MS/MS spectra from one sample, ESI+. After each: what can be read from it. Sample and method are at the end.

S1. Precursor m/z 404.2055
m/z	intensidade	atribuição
105.0693	100	C8H9+
114.0538	5
121.0645	41	C8H9O+
131.0814	7
387.1790	19	C22H27O6+ (NH3 lost)
Result: Ion C22H30NO6+, likely [M+NH4]+ of C22H26O6; structure open. RT = 10.2 min.
Chance of each structure for C22H26O6 [M+NH4]+: Cc1ccc(C2OC3COC(c4ccc(C)cc4)OC3C(C(O)CO)O2)cc1 (0.14); none of these (0.86)

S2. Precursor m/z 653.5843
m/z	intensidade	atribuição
70.0650	24	C4H8N+
97.1019	3
115.0868	100	C5H11N2O+
133.0971	8	C5H13N2O2+
159.0771	4	C6H11N2O3+
651.5670	20
653.5825	49	C39H77N2O5+ (precursor)
Result: Ion C39H77N2O5+, likely [M+H]+ of C39H76N2O5; structure open. Class: Carboxylic acids and derivatives. RT = 16.4 min.
Chance of each structure for C39H76N2O5 [M+H]+: CCCCCCCCCCCCCCCCC(=O)OC(CCCCCCCCCCCCCC)CC(=O)NC(CCCN)C(=O)O (0.15); CC(C)CCCCCCCCCCCCCC(=O)OC(CCCCCCCCCCCC(C)C)CC(=O)NC(CCCN)C(=O)O (in silico) (0.06); CCCCCCCCCCCCCCCCC(=O)OC(CCCCCCCC)CCCCCCCC(=O)NC(CCCN)C(=O)O (0.03); none of these (0.76)

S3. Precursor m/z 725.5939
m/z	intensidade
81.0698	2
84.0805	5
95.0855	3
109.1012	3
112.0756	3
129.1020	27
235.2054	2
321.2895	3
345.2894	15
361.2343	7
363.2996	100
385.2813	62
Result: Possibly a dimer of the ion at 363.2996. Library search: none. Tentative formulas, best first: C42H82N2O5P+ (100% of fragment height). Low-mass fragments fit 84.0805 C5H10N+. RT = 14.5 min

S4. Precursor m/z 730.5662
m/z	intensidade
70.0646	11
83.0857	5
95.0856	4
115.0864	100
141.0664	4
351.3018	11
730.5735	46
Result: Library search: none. No formula scored well. Low-mass fragments fit 115.0864 C5H11N2O+, 83.0857 C6H11+, 70.0646 C4H8N+. RT = 21.2 min

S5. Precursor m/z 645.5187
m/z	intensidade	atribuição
70.0648	25	C4H8N+
115.0866	100	C5H11N2O+
133.0962	6	C5H13N2O2+
237.2209	5	C16H29O+
645.5201	73	C39H69N2O5+ (precursor)
Result: Tentatively CCC=CCC=CCC=CCC=CCCCCC(=O)OC(CCCCCCCC)CCCCCCC(=O)NC(CCCN)C(=O)O or a related isomer (C39H68N2O5, [M+H]+). Class: Carboxylic acids and derivatives. RT = 21.4 min.
Chance of each structure for C39H68N2O5 [M+H]+: CCC=CCC=CCC=CCC=CCCCCC(=O)OC(CCCCCCCC)CCCCCCC(=O)NC(CCCN)C(=O)O (0.56); CCC=CCC=CCC=CCC=CCCCCCCC(=O)OC(CCCCCC)CCCCCCC(=O)NC(CCCN)C(=O)O (0.04); CCC=CCC=CCC=CCC=CCCC(=O)OC(CCCCCCCCC)CCCCCCCC(=O)NC(CCCN)C(=O)O (0.04); none of these (0.36)

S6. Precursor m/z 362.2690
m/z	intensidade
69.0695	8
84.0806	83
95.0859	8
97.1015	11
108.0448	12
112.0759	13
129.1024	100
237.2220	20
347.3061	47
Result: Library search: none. No formula scored well. Low-mass fragments fit 97.1015 C7H13+, 95.0859 C7H11+, 84.0806 C5H10N+, 69.0695 C5H9+. RT = 15.7 min

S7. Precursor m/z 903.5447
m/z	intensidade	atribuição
155.0103	3
216.0635	4
237.2220	2
280.2638	5	C18H34NO+
311.2580	73	C19H35O3+
391.2255	3
434.2666	5
452.2767	100
453.2799	23
900.4302	5
903.5446	12	C42H85N2O14P2+ (precursor)
Result: Ion formula probably C42H85N2O14P2+. Class: Glycerophospholipids. RT = 12.0 min

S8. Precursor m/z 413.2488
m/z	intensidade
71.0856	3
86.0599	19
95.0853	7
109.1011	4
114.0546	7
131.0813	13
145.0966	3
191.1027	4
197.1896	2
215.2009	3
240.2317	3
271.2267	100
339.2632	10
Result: Likely the lipid LPE 13:0 (C18H38NO7P, [M+H]+). The selected precursor is its M+1 isotope peak. RT = 10.6 min

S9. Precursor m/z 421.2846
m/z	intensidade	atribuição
86.0600	3	C4H8NO+
130.0647	3	C9H8N+
184.1118	12	C13H14N+
235.1236	31	C16H15N2+ (C11H22O2 lost)
304.2273	5	C19H30NO2+ (C8H7N lost)
421.2850	100	C27H37N2O2+ (precursor)
Result: Ion formula probably C27H37N2O2+. RT = 11.9 min

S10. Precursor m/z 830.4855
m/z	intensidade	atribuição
86.0597	31	C4H8NO+
114.0547	21	C5H8NO2+
128.0705	29	C6H10NO2+
131.0812	55	C5H11N2O2+
145.0968	24	C6H13N2O2+
173.0923	10	C7H13N2O3+
191.1027	31
232.1287	12
260.1242	29
278.1345	51
339.2641	83	C19H35N2O3+
450.2196	25
828.4700	9
830.4853	100	C38H68N7O13+ (precursor)
Result: Likely Amphibactin S, CCCCCCC=CCCCCCC(=O)NC(CCCN(O)C(C)=O)C(=O)NC(CCCN(O)C(C)=O)C(=O)NC(CO)C(=O)NC(CCCN(O)C(C)=O)C(=O)O or a close isomer (C38H67N7O13, [M+H]+). Class: Carboxylic acids and derivatives. RT = 10.5 min.
Chance of each structure for C38H67N7O13 [M+H]+: Amphibactin S, CCCCCCC=CCCCCCC(=O)NC(CCCN(O)C(C)=O)C(=O)NC(CCCN(O)C(C)=O)C(=O)NC(CO)C(=O)NC(CCCN(O)C(C)=O)C(=O)O (0.78); none of these (0.22)

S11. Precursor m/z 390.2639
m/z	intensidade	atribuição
81.0698	3
91.0543	7	C7H7+
119.0494	14	C8H7O+
123.0444	18	C7H7O2+
136.0759	94	C8H10NO+
165.0547	42	C9H9O3+
182.0814	100	C9H12NO3+
390.2634	13	C23H36NO4+ (precursor)
Result: Tentatively the lipid FA 14:1 amide of tyrosine (C23H35NO4, [M+H]+). RT = 12.7 min

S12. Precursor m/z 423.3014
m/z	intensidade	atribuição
130.0654	100	C9H8N+
158.0595	3
186.1279	17	C13H16N+
272.1650	82	C17H22NO2+ (C10H17N lost)
423.2998	2	C27H39N2O2+ (precursor)
Result: Ion formula probably C27H39N2O2+. RT = 14.9 min

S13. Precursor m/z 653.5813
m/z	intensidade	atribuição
70.0646	28	C4H8N+
105.0705	5	C8H9+
115.0865	100	C5H11N2O+
651.5639	7
653.5825	57	C39H77N2O5+ (precursor)
Result: Ion C39H77N2O5+, likely [M+H]+ of C39H76N2O5; structure open. Class: Carboxylic acids and derivatives. RT = 20.7 min.
Chance of each structure for C39H76N2O5 [M+H]+: 5-amino-2-(7-tetracosanoyloxydecanoylamino)pentanoic acid, CCCCCCCCCCCCCCCCCCCCCCCC(=O)OC(CCC)CCCCCC(=O)NC(CCCN)C(=O)O (0.07); 5-amino-2-(9-dodecanoyloxydocosanoylamino)pentanoic acid, CCCCCCCCCCCCCC(CCCCCCCC(=O)NC(CCCN)C(=O)O)OC(=O)CCCCCCCCCCC (0.04); 5-amino-2-(9-decanoyloxytetracosanoylamino)pentanoic acid, CCCCCCCCCCCCCCCC(CCCCCCCC(=O)NC(CCCN)C(=O)O)OC(=O)CCCCCCCCC (0.04); 5-amino-2-(9-undecanoyloxytricosanoylamino)pentanoic acid, CCCCCCCCCCCCCCC(CCCCCCCC(=O)NC(CCCN)C(=O)O)OC(=O)CCCCCCCCCC (0.04); none of these (0.81)

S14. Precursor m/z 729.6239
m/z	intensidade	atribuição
81.0698	9	C6H9+
95.0855	13	C7H11+
97.1012	8	C7H13+
109.1014	8	C8H13+
111.1169	6	C8H15+
121.1014	9	C9H13+
129.1025	28	C6H13N2O+
135.1170	9	C10H15+
149.1332	5	C11H17+
237.2217	11	C16H29O+
294.2805	5	C19H36NO+
347.3064	15	C22H39N2O+
365.3161	100	C22H41N2O2+
589.5182	55	C38H69O4+ (C6H12N4 lost)
Result: Ion C44H81N4O4+, likely [2M+H]+ of C22H40N2O2; structure open. Class: Carboxylic acids and derivatives. This ion alone may not settle the call. RT = 15.8 min

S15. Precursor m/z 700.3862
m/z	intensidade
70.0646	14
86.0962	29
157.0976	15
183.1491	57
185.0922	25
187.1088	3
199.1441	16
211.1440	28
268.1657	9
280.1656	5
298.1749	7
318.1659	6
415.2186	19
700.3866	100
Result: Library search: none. No formula scored well. Low-mass fragments fit 86.0962 C5H12N+, 70.0646 C4H8N+. RT = 5.4 min

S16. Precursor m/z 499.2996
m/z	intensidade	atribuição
71.0849	4	C5H11+
81.0696	5	C6H9+
84.0807	10
95.0856	8	C7H11+
98.9838	16	H4O4P+
130.0863	8
155.0106	13	C3H8O5P+
327.2895	100	C20H39O3+ (C3H9O6P lost)
Result: Tentatively the lipid LPG 17:0 (C23H47O9P, [M+H]+). RT = 13.0 min

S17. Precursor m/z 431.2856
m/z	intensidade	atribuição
72.0808	12	C4H10N+
86.0962	100	C5H12N+
129.1023	9	C6H13N2O+
136.0756	6	C8H10NO+
152.1055	2
185.1656	5	C10H21N2O+
187.1445	31	C9H19N2O2+
197.1289	11	C10H17N2O2+
215.1393	16	C10H19N2O3+
217.1551	41	C10H21N2O3+
219.1337	8	C9H19N2O4+
310.2128	18	C16H28N3O3+ (C4H11NO3 lost)
431.2844	13	C20H39N4O6+ (precursor)
Result: Ion formula probably C20H39N4O6+. RT = 6.0 min

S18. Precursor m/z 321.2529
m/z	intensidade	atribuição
82.0645	21	C5H8N+
94.0648	35	C6H8N+
135.0905	4	C8H11N2+ (C11H22O2 lost)
220.1690	25	C14H22NO+ (C5H11NO lost)
238.1814	19	C14H24NO2+ (C5H9N lost)
321.2537	100	C19H33N2O2+ (precursor)
Result: Ion formula probably C19H33N2O2+. RT = 10.3 min

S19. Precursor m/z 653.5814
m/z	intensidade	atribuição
70.0645	27	C4H8N+
115.0864	100	C5H11N2O+
352.2849	5	C21H38NO3+
651.5649	9
653.5809	65	C39H77N2O5+ (precursor)
Result: Ion C39H77N2O5+, likely [M+H]+ of C39H76N2O5; structure open. Class: Carboxylic acids and derivatives. RT = 18.7 min.
Chance of each structure for C39H76N2O5 [M+H]+: CCCCCCCCCCCCCCCCC(=O)OC(CCCCCCCCCCCCCC)CC(=O)NC(CCCN)C(=O)O (0.15); CC(C)CCCCCCCCCCCCCC(=O)OC(CCCCCCCCCCCC(C)C)CC(=O)NC(CCCN)C(=O)O (in silico) (0.06); CCCCCCCCCCCCCCCCC(=O)OC(CCCCCCCC)CCCCCCCC(=O)NC(CCCN)C(=O)O (0.03); none of these (0.76)

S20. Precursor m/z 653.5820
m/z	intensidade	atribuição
70.0646	25	C4H8N+
95.0850	3
97.1015	2
115.0863	100	C5H11N2O+
133.0969	5	C5H13N2O2+
159.0767	3
352.2867	3
366.2996	5	C22H40NO3+
651.5646	14
653.5815	57	C39H77N2O5+ (precursor)
Result: Ion C39H77N2O5+, likely [M+H]+ of C39H76N2O5; structure open. Class: Carboxylic acids and derivatives. RT = 17.9 min.
Chance of each structure for C39H76N2O5 [M+H]+: CCCCCCCCCCCCCCCCC(=O)OC(CCCCCCCCCCCCCC)CC(=O)NC(CCCN)C(=O)O (0.15); CC(C)CCCCCCCCCCCCCC(=O)OC(CCCCCCCCCCCC(C)C)CC(=O)NC(CCCN)C(=O)O (in silico) (0.06); CCCCCCCCCCCCCCCCC(=O)OC(CCCCCCCC)CCCCCCCC(=O)NC(CCCN)C(=O)O (0.03); none of these (0.76)

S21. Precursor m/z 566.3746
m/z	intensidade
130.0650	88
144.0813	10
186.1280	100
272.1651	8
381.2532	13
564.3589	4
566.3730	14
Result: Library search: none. No formula scored well. Low-mass fragments fit 144.0813 C10H10N+, 130.0650 C9H8N+. RT = 16.3 min

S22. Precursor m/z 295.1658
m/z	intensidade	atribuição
70.0650	5	C4H8N+
91.0543	22	C7H7+
136.0759	100	C8H10NO+ (C7H13NO3 lost)
295.1672	12	C15H23N2O4+ (precursor)
Result: Ion C15H23N2O4+, likely [M+H]+ of C15H22N2O4; structure open. RT = 2.5 min.
Chance of each structure for C15H22N2O4 [M+H]+: H-Tyr-Leu-OH, CC(C)CC(NC(=O)C(N)Cc1ccc(O)cc1)C(=O)O (0.13); H-Tyr-Ile-OH, CCC(C)C(NC(=O)C(N)Cc1ccc(O)cc1)C(=O)O (0.07); COC(=O)C(Cc1ccc(O)cc1)NC(=O)C(N)C(C)C (0.04); none of these (0.76)

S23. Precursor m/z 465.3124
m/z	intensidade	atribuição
108.0804	5	C7H10N+
144.0811	69	C10H10N+
184.1121	14	C13H14N+
238.1806	17	C14H24NO2+
465.3112	100	C29H41N2O3+ (precursor)
Result: Ion formula probably C29H41N2O3+. RT = 15.2 min

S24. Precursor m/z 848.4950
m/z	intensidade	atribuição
86.0597	19	C4H8NO+
114.0547	8	C5H8NO2+
131.0816	47	C5H11N2O2+
145.0969	16	C6H13N2O2+
191.1030	20
232.1292	9
260.1243	26
278.1348	38
339.2643	41	C19H35N2O3+
357.2754	36
399.2853	12
432.2090	7
450.2201	19
848.4970	100	C38H70N7O14+ (precursor)
Result: Ion C38H70N7O14+, likely [M+H]+ of C38H69N7O14; structure open. RT = 10.4 min.
Chance of each structure for C38H69N7O14 [M+H]+: CCCCCCCCCCCC(O)CC(=O)NC(CCCN(O)C(C)=O)C(=O)NC(CCCN(O)C(C)=O)C(=O)NC(CO)C(=O)NC(CCCN(O)C(C)=O)C(=O)O (in silico) (0.20); none of these (0.80)

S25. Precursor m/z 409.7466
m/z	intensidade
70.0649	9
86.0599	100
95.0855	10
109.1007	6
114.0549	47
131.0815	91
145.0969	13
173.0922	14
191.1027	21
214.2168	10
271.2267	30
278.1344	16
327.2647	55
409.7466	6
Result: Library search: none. No formula scored well. Low-mass fragments fit 114.0549 C5H8NO2+, 109.1007 C8H13+, 95.0855 C7H11+, 86.0599 C4H8NO+, 70.0649 C4H8N+. RT = 10.6 min

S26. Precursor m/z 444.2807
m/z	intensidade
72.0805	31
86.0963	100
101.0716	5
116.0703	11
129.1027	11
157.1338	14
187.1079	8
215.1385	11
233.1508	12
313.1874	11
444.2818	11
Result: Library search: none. No formula scored well. Low-mass fragments fit 116.0703 C5H10NO2+, 86.0963 C5H12N+, 72.0805 C4H10N+. RT = 5.4 min

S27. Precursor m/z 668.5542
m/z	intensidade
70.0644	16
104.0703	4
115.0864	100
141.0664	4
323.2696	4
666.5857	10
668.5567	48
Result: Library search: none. No formula scored well. Low-mass fragments fit 115.0864 C5H11N2O+, 70.0644 C4H8N+. RT = 21.4 min

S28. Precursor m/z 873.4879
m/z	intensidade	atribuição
95.0856	2
98.9848	2
121.1010	3
135.1174	2
155.0103	22	C3H8O5P+
237.2218	5	C16H29O+
311.2586	100	C19H35O3+
339.2900	6	C21H39O3+
447.2524	6
465.2617	8
683.4628	6	C38H68O8P+ (C3H11O7P lost)
Result: Ion C41H79O15P2+, likely [M+H]+ of C41H78O15P2; structure open. Class: Glycerophospholipids. RT = 16.5 min.
Chance of each structure for C41H78O15P2 [M+H]+: CCCCCCC=CCCCCCCCC(=O)OCC(O)COP(=O)(O)OCC(O)COP(=O)(O)OCC(O)COC(=O)CCCCCCCC=CCCCCCC (0.20); none of these (0.80)

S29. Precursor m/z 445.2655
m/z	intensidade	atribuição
72.0805	23	C4H10N+
86.0964	100	C5H12N+
102.0550	5	C4H8NO2+
120.0802	13	C8H10N+
144.0660	10	C6H10NO3+
162.0762	17	C6H12NO4+
185.1660	11	C10H21N2O+
213.1606	12	C11H21N2O2+
233.1502	20	C10H21N2O4+
275.1613	18	C12H23N2O5+ (C8H14N2O2 lost)
445.2649	14	C20H37N4O7+ (precursor)
Result: Ion C20H37N4O7+, likely [M+H]+ of C20H36N4O7; structure open. RT = 5.1 min

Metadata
Organism or sample type: Vibrio
Mass spectrometer: impact II
Extract: Lyophilized
Medium: agar
Strain: MCA25
Project: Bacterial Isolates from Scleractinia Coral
